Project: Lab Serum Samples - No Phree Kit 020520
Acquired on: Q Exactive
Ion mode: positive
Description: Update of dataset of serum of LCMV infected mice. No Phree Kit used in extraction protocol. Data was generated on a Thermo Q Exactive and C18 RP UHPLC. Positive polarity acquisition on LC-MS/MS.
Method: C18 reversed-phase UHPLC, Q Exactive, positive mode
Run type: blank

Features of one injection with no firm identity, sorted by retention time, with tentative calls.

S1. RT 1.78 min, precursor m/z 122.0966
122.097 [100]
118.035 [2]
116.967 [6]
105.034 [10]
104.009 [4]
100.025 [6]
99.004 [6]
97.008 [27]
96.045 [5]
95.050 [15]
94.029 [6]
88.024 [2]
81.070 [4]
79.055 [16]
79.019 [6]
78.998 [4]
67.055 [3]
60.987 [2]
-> Composition C8H12N+; not identified further.

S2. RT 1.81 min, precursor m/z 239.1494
239.146 [6]
220.884 [5]
216.985 [5]
195.076 [6]
167.081 [5]
133.086 [30] C6H13O3+ (*CCOCCOCCO)
121.892 [5]
118.065 [5]
94.029 [19]
89.060 [100] C4H9O2+ (*CCOCCO)
84.960 [14]
84.045 [4]
70.066 [8]
62.042 [4]
-> Likely pentaethylene glycol, OCCOCCOCCOCCOCCO (C10H22O6, [M+H]+).
Ranked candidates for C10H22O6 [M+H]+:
- pentaethylene glycol, OCCOCCOCCOCCOCCO, p=0.77
- something else, p=0.23

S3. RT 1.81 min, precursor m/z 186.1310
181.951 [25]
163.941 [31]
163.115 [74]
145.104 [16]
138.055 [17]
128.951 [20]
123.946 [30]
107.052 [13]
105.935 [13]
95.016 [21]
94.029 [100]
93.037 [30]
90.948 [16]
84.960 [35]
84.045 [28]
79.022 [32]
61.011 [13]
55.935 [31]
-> No annotation.

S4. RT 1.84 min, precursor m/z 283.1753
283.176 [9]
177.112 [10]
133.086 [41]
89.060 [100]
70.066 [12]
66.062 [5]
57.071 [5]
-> Small ions: 133.086 C6H13O3+, 89.060 C4H9O2+, 70.066 C4H8N+. Often a marker: 133.086 (polyethylene glycol unit), 89.060 (polyethylene glycol unit); isomers are possible.

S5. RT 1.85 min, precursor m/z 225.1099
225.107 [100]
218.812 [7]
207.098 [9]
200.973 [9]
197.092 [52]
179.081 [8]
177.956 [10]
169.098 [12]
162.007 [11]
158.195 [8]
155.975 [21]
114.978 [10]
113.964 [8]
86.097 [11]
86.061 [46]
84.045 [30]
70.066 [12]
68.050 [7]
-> Small ions: 169.098 C8H13N2O2+, 86.097 C5H12N+, 86.061 C4H8NO+, 70.066 C4H8N+, 68.050 C4H6N+. Often a marker: 86.097 (leucine or isoleucine immonium), 70.066 (proline immonium); isomers are possible.

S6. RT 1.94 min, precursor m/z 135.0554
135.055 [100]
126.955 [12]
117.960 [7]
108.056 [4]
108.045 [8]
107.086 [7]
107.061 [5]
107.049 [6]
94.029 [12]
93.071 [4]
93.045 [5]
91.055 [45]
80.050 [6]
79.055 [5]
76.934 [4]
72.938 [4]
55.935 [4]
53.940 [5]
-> Composition C7H7N2O+; not identified further.

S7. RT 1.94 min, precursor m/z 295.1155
295.115 [100] precursor
237.110 [12] C11H18NaO4+ (C2H2O2 lost)
207.099 [9] C10H16NaO3+ (C3H4O3 lost)
123.041 [5] C5H8NaO2+
111.944 [4]
97.102 [4] C7H13+
-> Best ion formula, uncertain: C13H20NaO6+.
Ranked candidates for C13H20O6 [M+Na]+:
- CC(C)CC1OC(=O)C(C(C)C)OC(=O)COC1=O (in silico), p=0.15
- CC(C)CC1OC(=O)COC(=O)C(C(C)C)OC1=O (in silico), p=0.06
- something else, p=0.79

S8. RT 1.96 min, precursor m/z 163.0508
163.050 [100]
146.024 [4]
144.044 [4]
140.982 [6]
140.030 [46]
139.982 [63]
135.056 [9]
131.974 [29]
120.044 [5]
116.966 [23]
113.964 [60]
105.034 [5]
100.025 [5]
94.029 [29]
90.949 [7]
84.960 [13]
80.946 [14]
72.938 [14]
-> Best ion formula, uncertain: C8H7N2O2+. Much of the strong signal is not assigned to this ion.
